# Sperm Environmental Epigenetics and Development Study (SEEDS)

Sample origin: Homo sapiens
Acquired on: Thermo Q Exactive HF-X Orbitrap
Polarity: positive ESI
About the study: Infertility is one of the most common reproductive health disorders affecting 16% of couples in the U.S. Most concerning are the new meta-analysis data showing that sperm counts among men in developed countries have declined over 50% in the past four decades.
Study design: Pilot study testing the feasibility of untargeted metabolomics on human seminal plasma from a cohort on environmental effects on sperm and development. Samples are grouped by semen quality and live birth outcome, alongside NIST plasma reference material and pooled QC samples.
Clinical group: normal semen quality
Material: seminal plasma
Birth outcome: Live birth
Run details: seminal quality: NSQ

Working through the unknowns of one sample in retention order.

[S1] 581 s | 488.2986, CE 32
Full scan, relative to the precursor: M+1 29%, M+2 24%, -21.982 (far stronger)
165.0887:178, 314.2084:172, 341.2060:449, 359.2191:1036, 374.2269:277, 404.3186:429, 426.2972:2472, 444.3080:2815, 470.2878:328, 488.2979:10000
Ion C26H43NNaO6+, likely [M+Na]+ of C26H43NO6; structure open. Confidence 0.86.
Peak assignments: 488.2979 precursor | 470.2878 C26H41NNaO5+ loss of H2O | 444.3080 C25H43NNaO4+ loss of CO2 | 426.2972 C25H41NNaO3+ loss of CH2O3 | 359.2191 C20H32NaO4+ loss of C6H11NO2 | 314.2084 C18H29NNaO2+ loss of C8H14O4 | 165.0887 C8H14NaO2+

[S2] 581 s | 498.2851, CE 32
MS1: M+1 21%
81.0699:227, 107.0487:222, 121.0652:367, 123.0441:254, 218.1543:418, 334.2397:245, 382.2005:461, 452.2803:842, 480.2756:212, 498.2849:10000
Ion C29H40NO6+, likely [M+H]+ of C29H39NO6; structure open. Confidence 0.75.
Peak assignments: 498.2849 precursor | 480.2756 C29H38NO5+ loss of H2O | 452.2803 C28H38NO4+ loss of CH2O2 | 382.2005 C23H28NO4+ loss of C6H12O2 | 218.1543 C14H20NO+ | 123.0441 C7H7O2+ | 121.0652 C8H9O+ | 107.0487 C7H7O+ | 81.0699 C6H9+

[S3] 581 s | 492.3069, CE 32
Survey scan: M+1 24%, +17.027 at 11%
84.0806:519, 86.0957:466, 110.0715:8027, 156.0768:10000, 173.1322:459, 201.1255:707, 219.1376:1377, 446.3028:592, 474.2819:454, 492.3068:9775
Ion C26H42N3O6+, likely [M+H]+ of C26H41N3O6; structure open. Confidence 0.78.
Peak assignments: 492.3068 precursor | 446.3028 C25H40N3O4+ loss of CH2O2 | 219.1376 C14H19O2+ | 173.1322 C13H17+ | 156.0768 C6H10N3O2+ | 110.0715 C5H8N3+ | 86.0957 C5H12N+ | 84.0806 C5H10N+
Structure candidates for C26H41N3O6 [M+H]+, most likely first: CCCCCC(O)C=CC1C(O)CC(=O)C1CCCCCCC(=O)NC(Cc1cnc[nH]1)C(=O)O (in silico) (0.17) | not listed (0.83)

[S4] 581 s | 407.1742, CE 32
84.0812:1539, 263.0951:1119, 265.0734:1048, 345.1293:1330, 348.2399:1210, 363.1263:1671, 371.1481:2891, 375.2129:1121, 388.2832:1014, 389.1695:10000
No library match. No confident formula. Fragments with one fitting formula: 84.0812 C5H10N+. Often a marker: 84.0812 (lysine or pipecolate immonium); isomers are possible. The spectrum may be mixed.

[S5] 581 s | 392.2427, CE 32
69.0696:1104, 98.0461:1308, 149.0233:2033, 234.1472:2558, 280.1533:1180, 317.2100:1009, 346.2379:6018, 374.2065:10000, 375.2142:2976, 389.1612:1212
The ion is C22H34NO5+. Another ion of the same compound would help confirm this. The spectrum may be mixed.

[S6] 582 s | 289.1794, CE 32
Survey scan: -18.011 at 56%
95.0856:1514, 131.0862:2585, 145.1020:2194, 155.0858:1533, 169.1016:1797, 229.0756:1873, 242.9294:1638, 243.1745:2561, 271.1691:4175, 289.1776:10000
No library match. No confident formula. Precursor loses H2O to 271.1691, CH2O2 to 243.1745. Fragments with one fitting formula: 169.1016 C13H13+, 155.0858 C12H11+, 131.0862 C10H11+, 95.0856 C7H11+.

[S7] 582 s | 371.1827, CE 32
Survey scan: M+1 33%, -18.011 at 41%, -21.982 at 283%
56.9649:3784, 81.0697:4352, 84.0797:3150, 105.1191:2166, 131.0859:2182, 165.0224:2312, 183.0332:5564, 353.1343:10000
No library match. No confident formula. Fragments with one fitting formula: 131.0859 C10H11+, 81.0697 C6H9+.

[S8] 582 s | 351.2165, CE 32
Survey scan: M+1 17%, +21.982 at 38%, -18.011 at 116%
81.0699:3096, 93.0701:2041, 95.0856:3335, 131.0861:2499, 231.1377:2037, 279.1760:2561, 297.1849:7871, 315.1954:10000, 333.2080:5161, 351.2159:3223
Ion C20H31O5+, likely [M+H]+ of C20H30O5; structure open. Confidence 0.75.
Peak assignments: 351.2159 precursor | 315.1954 C20H27O3+ loss of 2 H2O | 297.1849 C20H25O2+ loss of 3 H2O | 231.1377 C15H19O2+ loss of C5H12O3 | 131.0861 C10H11+ | 95.0856 C7H11+ | 93.0701 C7H9+ | 81.0699 C6H9+

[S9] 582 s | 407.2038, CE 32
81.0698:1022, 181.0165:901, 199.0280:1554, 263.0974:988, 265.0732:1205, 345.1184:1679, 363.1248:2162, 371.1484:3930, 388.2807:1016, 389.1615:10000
Ion formula probably C20H32NaO7+. Another ion of the same compound would help confirm this. The spectrum may be mixed.

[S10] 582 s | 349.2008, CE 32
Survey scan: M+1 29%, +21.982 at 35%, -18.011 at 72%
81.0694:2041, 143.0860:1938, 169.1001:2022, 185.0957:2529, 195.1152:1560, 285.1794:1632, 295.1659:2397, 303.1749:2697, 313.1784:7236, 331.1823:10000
The ion is C20H29O5+.

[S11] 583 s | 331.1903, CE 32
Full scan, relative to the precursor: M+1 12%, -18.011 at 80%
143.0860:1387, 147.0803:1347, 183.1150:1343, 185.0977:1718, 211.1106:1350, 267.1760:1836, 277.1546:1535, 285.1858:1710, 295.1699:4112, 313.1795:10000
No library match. Candidate ion formulas, none certain: C20H27O4+ 0.93. Assuming C20H27O4+: peaks explained: 313.1795 C20H25O3+, 295.1699 C20H23O2+, 285.1858 C19H25O2+, 147.0803 C10H11O+, 143.0860 C11H11+. Precursor loses H2O to 313.1795, 2 H2O to 295.1699, CH2O2 to 285.1858.

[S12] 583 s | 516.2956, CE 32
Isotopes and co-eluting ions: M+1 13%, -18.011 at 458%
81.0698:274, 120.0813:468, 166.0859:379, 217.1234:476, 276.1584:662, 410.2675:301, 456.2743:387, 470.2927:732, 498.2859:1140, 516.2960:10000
Ion C29H42NO7+, likely [M+H]+ of C29H41NO7; structure open. Confidence 0.78.
Peak assignments: 516.2960 precursor | 498.2859 C29H40NO6+ loss of H2O | 456.2743 C27H38NO5+ loss of C2H4O2 | 410.2675 C23H38O6+• | 217.1234 C14H17O2+ | 166.0859 C9H12NO2+ | 120.0813 C8H10N+ | 81.0698 C6H9+

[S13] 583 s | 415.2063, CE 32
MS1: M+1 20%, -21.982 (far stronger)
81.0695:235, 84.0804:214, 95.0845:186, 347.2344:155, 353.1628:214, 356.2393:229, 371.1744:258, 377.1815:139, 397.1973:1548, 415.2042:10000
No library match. No confident formula. Fragments with one fitting formula: 84.0804 C5H10N+, 81.0695 C6H9+.

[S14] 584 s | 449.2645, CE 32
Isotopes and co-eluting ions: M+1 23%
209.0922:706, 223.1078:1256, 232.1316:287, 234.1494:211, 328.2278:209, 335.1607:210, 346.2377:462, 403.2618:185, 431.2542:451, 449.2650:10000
Ion formula probably C24H37N2O6+. Confidence 0.83.
Peak assignments: 449.2650 precursor | 431.2542 C24H35N2O5+ loss of H2O | 346.2377 C21H32NO3+ loss of C3H5NO3 | 335.1607 C17H23N2O5+ loss of C7H14O | 328.2278 C21H30NO2+ loss of C3H7NO4 | 234.1494 C14H20NO2+ | 223.1078 C11H15N2O3+ | 209.0922 C10H13N2O3+

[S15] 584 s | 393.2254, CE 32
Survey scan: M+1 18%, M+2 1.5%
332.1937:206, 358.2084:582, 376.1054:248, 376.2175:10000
The ion is C20H34NaO6+. A better scan would help confirm this. Some main peaks are unassigned, so the spectrum may be mixed.

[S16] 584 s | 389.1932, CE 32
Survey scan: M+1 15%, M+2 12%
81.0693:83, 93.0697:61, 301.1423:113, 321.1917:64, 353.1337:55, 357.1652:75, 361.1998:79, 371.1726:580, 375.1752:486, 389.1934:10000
Ion formula probably C20H30NaO6+. A better scan would help confirm this.

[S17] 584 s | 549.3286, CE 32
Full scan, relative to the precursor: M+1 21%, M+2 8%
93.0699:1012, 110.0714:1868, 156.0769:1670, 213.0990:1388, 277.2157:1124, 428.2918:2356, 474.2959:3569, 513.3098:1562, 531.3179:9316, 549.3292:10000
Ion C28H45N4O7+, likely [M+H]+ of C28H44N4O7; structure open. Confidence 0.76.
Peak assignments: 549.3292 precursor | 531.3179 C28H43N4O6+ loss of H2O | 474.2959 C26H40N3O5+ loss of C2H5NO2 | 428.2918 C25H38N3O3+ loss of C3H7NO4 | 277.2157 C18H29O2+ | 213.0990 C8H13N4O3+ | 156.0769 C6H10N3O2+ | 110.0714 C5H8N3+ | 93.0699 C7H9+

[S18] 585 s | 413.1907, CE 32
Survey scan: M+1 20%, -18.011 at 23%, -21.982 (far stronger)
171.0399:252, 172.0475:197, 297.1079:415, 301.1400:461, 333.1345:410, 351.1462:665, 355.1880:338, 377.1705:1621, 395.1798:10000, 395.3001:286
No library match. No confident formula. Precursor loses H2O to 395.1798, 2 H2O to 377.1705.

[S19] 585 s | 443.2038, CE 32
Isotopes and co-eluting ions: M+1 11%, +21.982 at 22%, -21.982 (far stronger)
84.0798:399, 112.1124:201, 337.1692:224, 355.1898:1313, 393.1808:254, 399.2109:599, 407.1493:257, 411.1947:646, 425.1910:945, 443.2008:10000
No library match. No confident formula. Fragments with one fitting formula: 112.1124 C7H14N+.

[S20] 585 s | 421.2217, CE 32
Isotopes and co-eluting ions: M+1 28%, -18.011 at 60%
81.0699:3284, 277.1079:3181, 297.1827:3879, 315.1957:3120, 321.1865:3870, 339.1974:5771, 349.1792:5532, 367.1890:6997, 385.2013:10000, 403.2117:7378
Ion formula probably C23H33O7+. Confidence 0.81.
Peak assignments: 403.2117 C23H31O6+ loss of H2O | 385.2013 C23H29O5+ loss of 2 H2O | 349.1792 C23H25O3+ loss of H8O4 | 315.1957 C20H27O3+ loss of C3H6O4 | 277.1079 C15H17O5+ loss of C8H16O2 | 81.0699 C6H9+
Structure candidates for C23H32O7 [M+H]+, most likely first: Strophadogenin, CC12CCC3C(CCC4(O)CC(O)CCC34C=O)C1(O)CC(O)C2C1=CC(=O)OC1 (0.04) | CC12CCC3C(CCC4(O)CC(O)CCC34C(=O)O)C1(O)CCC2C1=CC(=O)OC1 (0.03) | CC12C(O)CC3C(CCC4(O)CC(O)CCC34C=O)C1(O)CCC2C1=CC(=O)OC1 (0.03) | not listed (0.90)

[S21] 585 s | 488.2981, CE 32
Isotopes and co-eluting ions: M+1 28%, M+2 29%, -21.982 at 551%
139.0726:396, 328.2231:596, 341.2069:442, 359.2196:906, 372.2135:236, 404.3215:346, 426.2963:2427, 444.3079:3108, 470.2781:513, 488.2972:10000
Ion C26H43NNaO6+, likely [M+Na]+ of C26H43NO6; structure open. Confidence 0.86.
Peak assignments: 488.2972 precursor | 444.3079 C25H43NNaO4+ loss of CO2 | 372.2135 C20H31NNaO4+ loss of C6H12O2 | 359.2196 C20H32NaO4+ loss of C6H11NO2 | 139.0726 C6H12NaO2+

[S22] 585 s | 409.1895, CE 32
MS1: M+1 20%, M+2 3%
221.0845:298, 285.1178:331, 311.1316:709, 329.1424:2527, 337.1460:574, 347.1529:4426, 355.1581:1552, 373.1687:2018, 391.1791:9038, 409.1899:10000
Likely metal adduct ion. Confidence 0.63.

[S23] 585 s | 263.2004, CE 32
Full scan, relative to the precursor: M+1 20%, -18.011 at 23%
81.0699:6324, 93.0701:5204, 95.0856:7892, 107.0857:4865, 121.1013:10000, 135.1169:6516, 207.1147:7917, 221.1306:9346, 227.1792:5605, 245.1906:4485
Tentatively the lipid FA 17:3;O (C17H28O3, [M+H-H2O]+). Confidence 0.53.
Peak assignments: 245.1906 C17H25O+ loss of H2O | 227.1792 C17H23+ loss of 2 H2O | 135.1169 C10H15+ loss of C7H12O2 | 121.1013 C9H13+ loss of C8H14O2 | 107.0857 C8H11+ loss of C9H16O2 | 95.0856 C7H11+ loss of C10H16O2 | 93.0701 C7H9+ loss of C10H18O2 | 81.0699 C6H9+ loss of C11H18O2

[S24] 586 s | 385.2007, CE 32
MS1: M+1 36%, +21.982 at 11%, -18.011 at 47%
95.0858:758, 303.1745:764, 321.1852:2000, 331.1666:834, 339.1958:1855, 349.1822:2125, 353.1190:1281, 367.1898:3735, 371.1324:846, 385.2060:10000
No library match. No confident formula. Precursor loses H2O to 367.1898, CH2O2 to 339.1958, CH2O2 + H2O to 321.1852. Fragments with one fitting formula: 95.0858 C7H11+.

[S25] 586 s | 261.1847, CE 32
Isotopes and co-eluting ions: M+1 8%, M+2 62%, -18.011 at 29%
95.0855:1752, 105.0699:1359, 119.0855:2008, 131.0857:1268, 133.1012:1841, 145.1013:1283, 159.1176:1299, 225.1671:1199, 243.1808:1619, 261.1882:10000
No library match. Candidate ion formulas, none certain: C17H25O2+ 0.42. Fragments with one fitting formula: 145.1013 C11H13+, 133.1012 C10H13+, 131.0857 C10H11+, 119.0855 C9H11+, 105.0699 C8H9+, 95.0855 C7H11+.

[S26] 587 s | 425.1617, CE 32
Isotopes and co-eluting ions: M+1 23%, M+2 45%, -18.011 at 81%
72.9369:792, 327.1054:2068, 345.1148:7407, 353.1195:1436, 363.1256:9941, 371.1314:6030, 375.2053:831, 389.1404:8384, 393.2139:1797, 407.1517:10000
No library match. No confident formula. Precursor loses H2O to 407.1517, 2 H2O to 389.1404, 3 H2O to 371.1314.

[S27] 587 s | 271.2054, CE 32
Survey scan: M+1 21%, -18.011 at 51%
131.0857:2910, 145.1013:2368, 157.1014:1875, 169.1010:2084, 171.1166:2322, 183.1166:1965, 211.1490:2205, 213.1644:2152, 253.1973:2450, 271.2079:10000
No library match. No confident formula. Fragments with one fitting formula: 171.1166 C13H15+, 169.1010 C13H13+, 157.1014 C12H13+, 145.1013 C11H13+, 131.0857 C10H11+.

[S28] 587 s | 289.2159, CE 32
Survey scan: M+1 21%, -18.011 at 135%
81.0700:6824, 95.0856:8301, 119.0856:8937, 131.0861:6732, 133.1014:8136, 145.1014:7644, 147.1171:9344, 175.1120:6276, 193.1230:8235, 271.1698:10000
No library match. No confident formula. Fragments with one fitting formula: 147.1171 C11H15+, 145.1014 C11H13+, 133.1014 C10H13+, 131.0861 C10H11+, 119.0856 C9H11+, 95.0856 C7H11+, 81.0700 C6H9+.

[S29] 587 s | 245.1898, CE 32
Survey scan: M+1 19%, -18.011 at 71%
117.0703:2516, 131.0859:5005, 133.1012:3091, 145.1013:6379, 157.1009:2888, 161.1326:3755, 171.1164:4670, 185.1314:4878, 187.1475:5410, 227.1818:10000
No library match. No confident formula. Fragments with one fitting formula: 171.1164 C13H15+, 161.1326 C12H17+, 157.1009 C12H13+, 145.1013 C11H13+, 133.1012 C10H13+, 131.0859 C10H11+, 117.0703 C9H9+.

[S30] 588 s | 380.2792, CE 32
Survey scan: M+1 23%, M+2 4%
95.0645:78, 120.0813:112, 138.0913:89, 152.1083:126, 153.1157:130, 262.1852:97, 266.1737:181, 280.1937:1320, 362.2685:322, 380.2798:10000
Ion formula probably C22H38NO4+. A better scan would help confirm this.
